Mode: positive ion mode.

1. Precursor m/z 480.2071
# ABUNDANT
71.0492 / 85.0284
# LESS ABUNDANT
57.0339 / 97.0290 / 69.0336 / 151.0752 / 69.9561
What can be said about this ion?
Tentatively Forsythoside E, CC1OC(OCC2OC(OCCc3ccc(O)c(O)c3)C(O)C(O)C2O)C(O)C(O)C1O or a related isomer (C20H30O12, [M+NH4]+). Class: Organooxygen compounds. Estimated probability 0.64.
Peaks: 151.0752 = C9H11O2+; 97.0290 = C5H5O2+; 85.0284 = C4H5O2+; 71.0492 = C4H7O+; 69.0336 = C4H5O+; 57.0339 = C3H5O+

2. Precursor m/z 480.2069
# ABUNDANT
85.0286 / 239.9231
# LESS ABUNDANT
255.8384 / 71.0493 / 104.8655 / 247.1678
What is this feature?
Ion formula C20H34NO12+; adduct and structure open. This scan alone may not settle the call.

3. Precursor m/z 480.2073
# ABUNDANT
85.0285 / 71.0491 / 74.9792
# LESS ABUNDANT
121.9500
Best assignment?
Tentatively Verbasoside, CC1OC(OC2C(O)C(CO)OC(OCCc3ccc(O)c(O)c3)C2O)C(O)C(O)C1O or a related isomer (C20H30O12, [M+NH4]+). Estimated probability 0.54.
Peaks: 85.0285 = C4H5O2+; 71.0491 = C4H7O+
Possible structures for C20H30O12 [M+NH4]+ (probability): Forsythoside E, CC1OC(OCC2OC(OCCc3ccc(O)c(O)c3)C(O)C(O)C2O)C(O)C(O)C1O: 0.28; Verbasoside, CC1OC(OC2C(O)C(CO)OC(OCCc3ccc(O)c(O)c3)C2O)C(O)C(O)C1O: 0.04; something else: 0.68

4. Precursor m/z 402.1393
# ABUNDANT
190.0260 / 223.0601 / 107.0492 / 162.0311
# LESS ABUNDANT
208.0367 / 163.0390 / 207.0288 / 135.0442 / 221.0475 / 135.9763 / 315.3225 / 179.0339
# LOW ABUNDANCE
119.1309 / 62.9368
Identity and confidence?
Likely COc1cc2ccc(=O)oc2c(OC2OC(CO)C(O)C(O)C2O)c1OC or a close isomer (C17H20O10, [M+NH4]+). Class: Coumarins and derivatives. Estimated probability 0.84.
Peaks: 223.0601 = C11H11O5+ (loss of C6H13NO5); 208.0367 = C10H8O5+•; 207.0288 = C10H7O5+ (loss of C7H17NO5); 190.0260 = C10H6O4+•; 179.0339 = C9H7O4+; 163.0390 = C9H7O3+; 162.0311 = C9H6O3+•; 135.0442 = C8H7O2+; 107.0492 = C7H7O+
Possible structures for C17H20O10 [M+NH4]+ (probability): Calycanthoside, COc1cc2ccc(=O)oc2c(OC)c1OC1OC(CO)C(O)C(O)C1O: 0.13; COc1cc2ccc(=O)oc2c(OC2OC(CO)C(O)C(O)C2O)c1OC: 0.10; something else: 0.77

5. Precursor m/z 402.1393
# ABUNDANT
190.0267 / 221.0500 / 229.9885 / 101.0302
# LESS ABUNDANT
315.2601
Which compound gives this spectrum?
Ion formula C17H24NO10+; adduct and structure open. This scan alone may not settle the call. Much of the strong signal is not assigned to this ion.

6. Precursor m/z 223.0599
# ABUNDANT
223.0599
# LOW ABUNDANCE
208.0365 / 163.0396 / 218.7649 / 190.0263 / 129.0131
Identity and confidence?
Tentatively Isofraxidin, COc1cc2ccc(=O)oc2c(OC)c1O or a related isomer (C11H10O5, [M+H]+). Class: Coumarins and derivatives. Estimated probability 0.64.
Peaks: 223.0599 = C11H11O5+ precursor; 208.0365 = C10H8O5+•; 190.0263 = C10H6O4+•; 163.0396 = C9H7O3+ (loss of C2H4O2)
Possible structures for C11H10O5 [M+H]+ (probability): Isofraxidin, COc1cc2ccc(=O)oc2c(OC)c1O: 0.22; Fraxidin, COc1cc2ccc(=O)oc2c(O)c1OC: 0.10; something else: 0.68

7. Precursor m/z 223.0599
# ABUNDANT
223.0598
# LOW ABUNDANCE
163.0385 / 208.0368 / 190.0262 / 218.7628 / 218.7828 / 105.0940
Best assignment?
Tentatively Isofraxidin, COc1cc2ccc(=O)oc2c(OC)c1O or a related isomer (C11H10O5, [M+H]+). Estimated probability 0.64.
Peaks: 223.0598 = C11H11O5+ precursor; 208.0368 = C10H8O5+•; 190.0262 = C10H6O4+•; 163.0385 = C9H7O3+ (loss of C2H4O2)
Possible structures for C11H10O5 [M+H]+ (probability): Isofraxidin, COc1cc2ccc(=O)oc2c(OC)c1O: 0.22; Fraxidin, COc1cc2ccc(=O)oc2c(O)c1OC: 0.10; something else: 0.68

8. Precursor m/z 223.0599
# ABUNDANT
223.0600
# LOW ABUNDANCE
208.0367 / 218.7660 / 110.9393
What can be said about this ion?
Ion formula C11H11O5+; adduct and structure open. This scan alone may not settle the call.

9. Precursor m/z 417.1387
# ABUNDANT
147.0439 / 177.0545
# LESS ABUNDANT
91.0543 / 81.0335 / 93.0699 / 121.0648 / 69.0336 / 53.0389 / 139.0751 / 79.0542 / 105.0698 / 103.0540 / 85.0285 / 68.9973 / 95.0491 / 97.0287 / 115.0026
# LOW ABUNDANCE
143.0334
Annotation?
Tentatively C=CC1C(OC2OC(COC(C)=O)C(O)C(O)C2O)OC=C2C(=O)OCCC21O or a related isomer (C18H24O11, [M+H]+). Estimated probability 0.51.
Peaks: 177.0545 = C10H9O3+; 147.0439 = C9H7O2+; 143.0334 = C6H7O4+; 139.0751 = C8H11O2+; 121.0648 = C8H9O+; 115.0026 = C4H3O4+; 105.0698 = C8H9+; 103.0540 = C8H7+; 97.0287 = C5H5O2+; 95.0491 = C6H7O+; 93.0699 = C7H9+; 91.0543 = C7H7+; 85.0285 = C4H5O2+; 81.0335 = C5H5O+; 79.0542 = C6H7+; 69.0336 = C4H5O+; 68.9973 = C3HO2+; 53.0389 = C4H5+
Possible structures for C18H24O11 [M+H]+ (probability): C=CC1C(OC2OC(COC(C)=O)C(O)C(O)C2O)OC=C2C(=O)OCCC21O: 0.21; something else: 0.79

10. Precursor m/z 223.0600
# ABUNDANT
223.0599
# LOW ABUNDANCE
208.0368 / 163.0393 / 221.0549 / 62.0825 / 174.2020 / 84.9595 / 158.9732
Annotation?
[M+H]+ of C11H10O5; best candidate, uncertain: Isofraxidin, COc1cc2ccc(=O)oc2c(OC)c1O.

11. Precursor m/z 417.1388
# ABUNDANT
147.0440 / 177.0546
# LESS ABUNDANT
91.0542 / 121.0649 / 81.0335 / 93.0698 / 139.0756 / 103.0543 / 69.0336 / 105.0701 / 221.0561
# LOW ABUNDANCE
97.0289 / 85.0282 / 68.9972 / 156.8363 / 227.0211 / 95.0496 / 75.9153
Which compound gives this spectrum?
Tentatively C=CC1C(OC2OC(COC(C)=O)C(O)C(O)C2O)OC=C2C(=O)OCCC21O or a related isomer (C18H24O11, [M+H]+). Estimated probability 0.51.
Peaks: 177.0546 = C10H9O3+; 147.0440 = C9H7O2+; 139.0756 = C8H11O2+; 121.0649 = C8H9O+; 105.0701 = C8H9+; 103.0543 = C8H7+; 97.0289 = C5H5O2+; 95.0496 = C6H7O+; 93.0698 = C7H9+; 91.0542 = C7H7+; 85.0282 = C4H5O2+; 81.0335 = C5H5O+; 69.0336 = C4H5O+; 68.9972 = C3HO2+
Possible structures for C18H24O11 [M+H]+ (probability): C=CC1C(OC2OC(COC(C)=O)C(O)C(O)C2O)OC=C2C(=O)OCCC21O: 0.21; something else: 0.79

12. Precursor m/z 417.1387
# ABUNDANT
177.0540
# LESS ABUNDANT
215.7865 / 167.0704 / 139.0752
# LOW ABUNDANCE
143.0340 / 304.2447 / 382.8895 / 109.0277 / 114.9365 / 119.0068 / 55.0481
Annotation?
Ion C18H25O11+, likely [M+H]+ of C18H24O11; structure open. Estimated probability 0.81.
Peaks: 177.0540 = C10H9O3+; 167.0704 = C9H11O3+; 143.0340 = C6H7O4+; 139.0752 = C8H11O2+; 109.0277 = C6H5O2+

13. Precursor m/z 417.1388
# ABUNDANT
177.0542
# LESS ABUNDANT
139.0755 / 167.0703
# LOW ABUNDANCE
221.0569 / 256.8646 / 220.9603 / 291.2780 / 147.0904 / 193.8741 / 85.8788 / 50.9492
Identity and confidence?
Tentatively C=CC1C(OC2OC(COC(C)=O)C(O)C(O)C2O)OC=C2C(=O)OCCC21O or a related isomer (C18H24O11, [M+H]+). This scan alone may not settle the call. Estimated probability 0.51.
Peaks: 177.0542 = C10H9O3+; 167.0703 = C9H11O3+; 139.0755 = C8H11O2+
Possible structures for C18H24O11 [M+H]+ (probability): C=CC1C(OC2OC(COC(C)=O)C(O)C(O)C2O)OC=C2C(=O)OCCC21O: 0.19; something else: 0.81

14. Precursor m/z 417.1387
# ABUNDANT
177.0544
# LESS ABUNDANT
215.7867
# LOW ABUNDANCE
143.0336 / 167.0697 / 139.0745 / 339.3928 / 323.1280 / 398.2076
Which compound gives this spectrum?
Ion C18H25O11+, likely [M+H]+ of C18H24O11; structure open. Estimated probability 0.82.
Peaks: 177.0544 = C10H9O3+; 167.0697 = C9H11O3+; 143.0336 = C6H7O4+; 139.0745 = C8H11O2+

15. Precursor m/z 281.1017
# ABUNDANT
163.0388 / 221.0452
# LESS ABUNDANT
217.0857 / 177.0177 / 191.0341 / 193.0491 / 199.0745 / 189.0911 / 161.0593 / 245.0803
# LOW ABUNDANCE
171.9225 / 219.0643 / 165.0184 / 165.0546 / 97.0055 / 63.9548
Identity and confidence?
[M+H]+ of C14H16O6; best candidate, uncertain: CC(O)CC(O)Cc1cc2cc(O)cc(O)c2c(=O)o1. Class: Isocoumarins and derivatives. Estimated probability 0.58.
Peaks: 245.0803 = C14H13O4+ (loss of 2 H2O); 221.0452 = C11H9O5+ (loss of C3H8O); 219.0643 = C12H11O4+ (loss of C2H6O2); 217.0857 = C13H13O3+ (loss of CH2O2 + H2O); 199.0745 = C13H11O2+ (loss of CH6O4); 193.0491 = C10H9O4+ (loss of C4H8O2); 191.0341 = C10H7O4+ (loss of C4H10O2); 189.0911 = C12H13O2+ (loss of C2H4O4); 177.0177 = C9H5O4+ (loss of C5H12O2); 165.0546 = C9H9O3+ (loss of C5H8O3); 165.0184 = C8H5O4+ (loss of C6H12O2); 163.0388 = C9H7O3+ (loss of C5H10O3); 161.0593 = C10H9O2+ (loss of C4H8O4)
Possible structures for C14H16O6 [M+H]+ (probability): CC(O)CC(O)Cc1cc2cc(O)cc(O)c2c(=O)o1: 0.58; something else: 0.42

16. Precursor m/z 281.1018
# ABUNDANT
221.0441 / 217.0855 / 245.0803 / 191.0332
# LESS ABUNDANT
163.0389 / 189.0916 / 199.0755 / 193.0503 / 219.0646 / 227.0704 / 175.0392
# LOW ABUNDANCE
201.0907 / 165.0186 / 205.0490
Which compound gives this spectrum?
[M+H]+ of C14H16O6; best candidate, uncertain: CC(O)CC(O)Cc1cc2cc(O)cc(O)c2c(=O)o1. Estimated probability 0.60.
Peaks: 245.0803 = C14H13O4+ (loss of 2 H2O); 227.0704 = C14H11O3+ (loss of 3 H2O); 221.0441 = C11H9O5+ (loss of C3H8O); 219.0646 = C12H11O4+ (loss of C2H6O2); 217.0855 = C13H13O3+ (loss of CH2O2 + H2O); 205.0490 = C11H9O4+ (loss of C3H8O2); 201.0907 = C13H13O2+ (loss of CH4O4); 199.0755 = C13H11O2+ (loss of CH6O4); 193.0503 = C10H9O4+ (loss of C4H8O2); 191.0332 = C10H7O4+ (loss of C4H10O2); 189.0916 = C12H13O2+ (loss of C2H4O4); 175.0392 = C10H7O3+ (loss of C4H10O3); 165.0186 = C8H5O4+ (loss of C6H12O2); 163.0389 = C9H7O3+ (loss of C5H10O3)
Possible structures for C14H16O6 [M+H]+ (probability): CC(O)CC(O)Cc1cc2cc(O)cc(O)c2c(=O)o1: 0.60; something else: 0.40

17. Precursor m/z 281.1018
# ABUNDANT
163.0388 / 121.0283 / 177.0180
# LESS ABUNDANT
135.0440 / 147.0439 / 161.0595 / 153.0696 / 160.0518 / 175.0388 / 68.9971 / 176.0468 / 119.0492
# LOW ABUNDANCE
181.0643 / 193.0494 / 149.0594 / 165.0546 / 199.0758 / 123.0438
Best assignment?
Tentatively CC(O)CC(O)Cc1cc2cc(O)cc(O)c2c(=O)o1 or a related isomer (C14H16O6, [M+H]+). Class: Isocoumarins and derivatives. Estimated probability 0.51.
Peaks: 199.0758 = C13H11O2+ (loss of CH6O4); 193.0494 = C10H9O4+ (loss of C4H8O2); 181.0643 = C13H9O+ (loss of CH8O5); 177.0180 = C9H5O4+ (loss of C5H12O2); 176.0468 = C10H8O3+•; 175.0388 = C10H7O3+ (loss of C4H10O3); 165.0546 = C9H9O3+ (loss of C5H8O3); 163.0388 = C9H7O3+ (loss of C5H10O3); 161.0595 = C10H9O2+ (loss of C4H8O4); 160.0518 = C10H8O2+•; 153.0696 = C12H9+ (loss of C2H8O6); 149.0594 = C9H9O2+ (loss of C5H8O4); 147.0439 = C9H7O2+ (loss of C5H10O4); 135.0440 = C8H7O2+ (loss of C6H10O4); 123.0438 = C7H7O2+ (loss of C7H10O4); 121.0283 = C7H5O2+ (loss of C7H12O4); 119.0492 = C8H7O+ (loss of C6H10O5); 68.9971 = C3HO2+
Possible structures for C14H16O6 [M+H]+ (probability): CC(O)CC(O)Cc1cc2cc(O)cc(O)c2c(=O)o1: 0.21; something else: 0.79

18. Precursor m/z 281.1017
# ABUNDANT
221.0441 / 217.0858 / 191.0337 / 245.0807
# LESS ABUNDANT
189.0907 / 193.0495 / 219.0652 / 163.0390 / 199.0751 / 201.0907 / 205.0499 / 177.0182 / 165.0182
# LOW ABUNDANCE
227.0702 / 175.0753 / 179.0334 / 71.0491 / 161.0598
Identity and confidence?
[M+H]+ of C14H16O6; best candidate, uncertain: CC(O)CC(O)Cc1cc2cc(O)cc(O)c2c(=O)o1. Estimated probability 0.60.
Peaks: 245.0807 = C14H13O4+ (loss of 2 H2O); 227.0702 = C14H11O3+ (loss of 3 H2O); 221.0441 = C11H9O5+ (loss of C3H8O); 219.0652 = C12H11O4+ (loss of C2H6O2); 217.0858 = C13H13O3+ (loss of CH2O2 + H2O); 205.0499 = C11H9O4+ (loss of C3H8O2); 201.0907 = C13H13O2+ (loss of CH4O4); 199.0751 = C13H11O2+ (loss of CH6O4); 193.0495 = C10H9O4+ (loss of C4H8O2); 191.0337 = C10H7O4+ (loss of C4H10O2); 189.0907 = C12H13O2+ (loss of C2H4O4); 179.0334 = C9H7O4+ (loss of C5H10O2); 177.0182 = C9H5O4+ (loss of C5H12O2); 175.0753 = C11H11O2+ (loss of C3H6O4); 165.0182 = C8H5O4+ (loss of C6H12O2); 163.0390 = C9H7O3+ (loss of C5H10O3); 161.0598 = C10H9O2+ (loss of C4H8O4); 71.0491 = C4H7O+
Possible structures for C14H16O6 [M+H]+ (probability): CC(O)CC(O)Cc1cc2cc(O)cc(O)c2c(=O)o1: 0.60; something else: 0.40

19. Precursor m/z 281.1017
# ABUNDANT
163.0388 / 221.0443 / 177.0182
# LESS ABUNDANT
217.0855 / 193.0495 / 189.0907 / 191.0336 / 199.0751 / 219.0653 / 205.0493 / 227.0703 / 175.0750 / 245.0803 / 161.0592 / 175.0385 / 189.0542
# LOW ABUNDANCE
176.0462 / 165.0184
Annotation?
[M+H]+ of C14H16O6; best candidate, uncertain: CC(O)CC(O)Cc1cc2cc(O)cc(O)c2c(=O)o1. Class: Isocoumarins and derivatives. Estimated probability 0.59.
Peaks: 245.0803 = C14H13O4+ (loss of 2 H2O); 227.0703 = C14H11O3+ (loss of 3 H2O); 221.0443 = C11H9O5+ (loss of C3H8O); 219.0653 = C12H11O4+ (loss of C2H6O2); 217.0855 = C13H13O3+ (loss of CH2O2 + H2O); 205.0493 = C11H9O4+ (loss of C3H8O2); 199.0751 = C13H11O2+ (loss of CH6O4); 193.0495 = C10H9O4+ (loss of C4H8O2); 191.0336 = C10H7O4+ (loss of C4H10O2); 189.0907 = C12H13O2+ (loss of C2H4O4); 189.0542 = C11H9O3+ (loss of C3H8O3); 177.0182 = C9H5O4+ (loss of C5H12O2); 175.0750 = C11H11O2+ (loss of C3H6O4); 175.0385 = C10H7O3+ (loss of C4H10O3); 165.0184 = C8H5O4+ (loss of C6H12O2); 163.0388 = C9H7O3+ (loss of C5H10O3); 161.0592 = C10H9O2+ (loss of C4H8O4)
Possible structures for C14H16O6 [M+H]+ (probability): CC(O)CC(O)Cc1cc2cc(O)cc(O)c2c(=O)o1: 0.59; something else: 0.41

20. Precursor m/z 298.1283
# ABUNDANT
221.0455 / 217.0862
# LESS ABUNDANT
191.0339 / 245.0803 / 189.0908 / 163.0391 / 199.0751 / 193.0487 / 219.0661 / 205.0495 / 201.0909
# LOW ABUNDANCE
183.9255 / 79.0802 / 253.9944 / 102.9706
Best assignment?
Ion C14H20NO6+, likely [M+NH4]+ of C14H16O6; structure open. Class: Isocoumarins and derivatives. Estimated probability 0.98.
Peaks: 245.0803 = C14H13O4+ (loss of 2 H2O + NH3); 219.0661 = C12H11O4+ (loss of C2H9NO2); 217.0862 = C13H13O3+ (loss of CH7NO3); 205.0495 = C11H9O4+ (loss of C3H11NO2); 201.0909 = C13H13O2+ (loss of CH7NO4); 199.0751 = C13H11O2+ (loss of CH9NO4); 193.0487 = C10H9O4+ (loss of C4H11NO2); 189.0908 = C12H13O2+ (loss of C2H7NO4); 163.0391 = C9H7O3+ (loss of C5H13NO3)
Possible structures for C14H16O6 [M+NH4]+ (probability): CC(O)CC(O)Cc1cc2cc(O)cc(O)c2c(=O)o1: 0.49; something else: 0.51

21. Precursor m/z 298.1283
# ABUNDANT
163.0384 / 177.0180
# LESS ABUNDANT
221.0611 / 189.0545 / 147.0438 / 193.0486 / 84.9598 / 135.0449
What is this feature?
Ion C14H20NO6+, likely [M+NH4]+ of C14H16O6; structure open. Estimated probability 0.76.
Peaks: 193.0486 = C10H9O4+ (loss of C4H11NO2); 189.0545 = C11H9O3+ (loss of C3H11NO3); 163.0384 = C9H7O3+ (loss of C5H13NO3); 147.0438 = C9H7O2+ (loss of C5H13NO4); 135.0449 = C8H7O2+ (loss of C6H13NO4)
Possible structures for C14H16O6 [M+NH4]+ (probability): CC(O)CC(O)Cc1cc2cc(O)cc(O)c2c(=O)o1: 0.45; something else: 0.55

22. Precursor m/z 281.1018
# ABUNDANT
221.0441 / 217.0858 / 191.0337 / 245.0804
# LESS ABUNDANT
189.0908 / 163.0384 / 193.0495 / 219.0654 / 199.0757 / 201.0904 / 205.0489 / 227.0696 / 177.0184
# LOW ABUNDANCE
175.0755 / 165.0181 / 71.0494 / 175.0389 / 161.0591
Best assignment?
[M+H]+ of C14H16O6; best candidate, uncertain: CC(O)CC(O)Cc1cc2cc(O)cc(O)c2c(=O)o1. Estimated probability 0.60.
Peaks: 245.0804 = C14H13O4+ (loss of 2 H2O); 227.0696 = C14H11O3+ (loss of 3 H2O); 221.0441 = C11H9O5+ (loss of C3H8O); 219.0654 = C12H11O4+ (loss of C2H6O2); 217.0858 = C13H13O3+ (loss of CH2O2 + H2O); 205.0489 = C11H9O4+ (loss of C3H8O2); 201.0904 = C13H13O2+ (loss of CH4O4); 199.0757 = C13H11O2+ (loss of CH6O4); 193.0495 = C10H9O4+ (loss of C4H8O2); 191.0337 = C10H7O4+ (loss of C4H10O2); 189.0908 = C12H13O2+ (loss of C2H4O4); 177.0184 = C9H5O4+ (loss of C5H12O2); 175.0755 = C11H11O2+ (loss of C3H6O4); 175.0389 = C10H7O3+ (loss of C4H10O3); 165.0181 = C8H5O4+ (loss of C6H12O2); 163.0384 = C9H7O3+ (loss of C5H10O3); 71.0494 = C4H7O+
Possible structures for C14H16O6 [M+H]+ (probability): CC(O)CC(O)Cc1cc2cc(O)cc(O)c2c(=O)o1: 0.60; something else: 0.40

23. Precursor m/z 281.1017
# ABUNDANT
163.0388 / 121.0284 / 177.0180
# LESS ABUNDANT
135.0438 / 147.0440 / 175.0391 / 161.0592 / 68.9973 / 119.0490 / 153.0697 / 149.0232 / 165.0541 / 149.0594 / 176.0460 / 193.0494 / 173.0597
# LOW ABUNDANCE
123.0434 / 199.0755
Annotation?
Tentatively CC(O)CC(O)Cc1cc2cc(O)cc(O)c2c(=O)o1 or a related isomer (C14H16O6, [M+H]+). Class: Isocoumarins and derivatives. Estimated probability 0.51.
Peaks: 199.0755 = C13H11O2+ (loss of CH6O4); 193.0494 = C10H9O4+ (loss of C4H8O2); 177.0180 = C9H5O4+ (loss of C5H12O2); 176.0460 = C10H8O3+•; 175.0391 = C10H7O3+ (loss of C4H10O3); 173.0597 = C11H9O2+ (loss of C3H8O4); 165.0541 = C9H9O3+ (loss of C5H8O3); 163.0388 = C9H7O3+ (loss of C5H10O3); 161.0592 = C10H9O2+ (loss of C4H8O4); 153.0697 = C12H9+ (loss of C2H8O6); 149.0594 = C9H9O2+ (loss of C5H8O4); 149.0232 = C8H5O3+ (loss of C6H12O3); 147.0440 = C9H7O2+ (loss of C5H10O4); 135.0438 = C8H7O2+ (loss of C6H10O4); 123.0434 = C7H7O2+ (loss of C7H10O4); 121.0284 = C7H5O2+ (loss of C7H12O4); 119.0490 = C8H7O+ (loss of C6H10O5); 68.9973 = C3HO2+
Possible structures for C14H16O6 [M+H]+ (probability): CC(O)CC(O)Cc1cc2cc(O)cc(O)c2c(=O)o1: 0.21; something else: 0.79

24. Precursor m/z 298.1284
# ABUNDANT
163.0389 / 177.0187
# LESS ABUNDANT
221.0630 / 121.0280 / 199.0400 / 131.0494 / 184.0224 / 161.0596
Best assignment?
Ion C14H20NO6+, likely [M+NH4]+ of C14H16O6; structure open. Estimated probability 0.75.
Peaks: 163.0389 = C9H7O3+ (loss of C5H13NO3); 161.0596 = C10H9O2+ (loss of C4H11NO4); 131.0494 = C9H7O+ (loss of C5H13NO5); 121.0280 = C7H5O2+ (loss of C7H15NO4)
Possible structures for C14H16O6 [M+NH4]+ (probability): CC(O)CC(O)Cc1cc2cc(O)cc(O)c2c(=O)o1: 0.45; something else: 0.55

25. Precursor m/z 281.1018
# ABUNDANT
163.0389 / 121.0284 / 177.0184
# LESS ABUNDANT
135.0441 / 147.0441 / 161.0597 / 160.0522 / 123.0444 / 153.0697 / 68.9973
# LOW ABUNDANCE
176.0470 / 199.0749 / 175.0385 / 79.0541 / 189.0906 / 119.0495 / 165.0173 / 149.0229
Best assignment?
Tentatively CC(O)CC(O)Cc1cc2cc(O)cc(O)c2c(=O)o1 or a related isomer (C14H16O6, [M+H]+). Class: Isocoumarins and derivatives. Estimated probability 0.51.
Peaks: 199.0749 = C13H11O2+ (loss of CH6O4); 189.0906 = C12H13O2+ (loss of C2H4O4); 177.0184 = C9H5O4+ (loss of C5H12O2); 175.0385 = C10H7O3+ (loss of C4H10O3); 165.0173 = C8H5O4+ (loss of C6H12O2); 163.0389 = C9H7O3+ (loss of C5H10O3); 161.0597 = C10H9O2+ (loss of C4H8O4); 160.0522 = C10H8O2+•; 153.0697 = C12H9+ (loss of C2H8O6); 149.0229 = C8H5O3+ (loss of C6H12O3); 147.0441 = C9H7O2+ (loss of C5H10O4); 135.0441 = C8H7O2+ (loss of C6H10O4); 123.0444 = C7H7O2+ (loss of C7H10O4); 121.0284 = C7H5O2+ (loss of C7H12O4); 119.0495 = C8H7O+ (loss of C6H10O5); 79.0541 = C6H7+; 68.9973 = C3HO2+
Possible structures for C14H16O6 [M+H]+ (probability): CC(O)CC(O)Cc1cc2cc(O)cc(O)c2c(=O)o1: 0.21; something else: 0.79
